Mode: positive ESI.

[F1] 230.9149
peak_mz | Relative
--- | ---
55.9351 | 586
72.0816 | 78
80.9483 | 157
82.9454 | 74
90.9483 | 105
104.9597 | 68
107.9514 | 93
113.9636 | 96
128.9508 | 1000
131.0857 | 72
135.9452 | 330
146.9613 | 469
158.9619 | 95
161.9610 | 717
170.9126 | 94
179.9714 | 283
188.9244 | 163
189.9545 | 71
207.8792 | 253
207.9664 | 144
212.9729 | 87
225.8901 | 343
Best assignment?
Likely inorganic or metal-containing ion. It comes off at 0.4 min.

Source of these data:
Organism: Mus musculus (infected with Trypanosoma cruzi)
Acquired on: Q Exactive
Method: polar C18, positive mode, Q Exactive
Extract: methanol (100%)
Health: chronic Chagas disease
Latitude and longitude as deposited: 35.19 N, 97.44 W
Treatment: carnitine
Material: blood plasma
Project: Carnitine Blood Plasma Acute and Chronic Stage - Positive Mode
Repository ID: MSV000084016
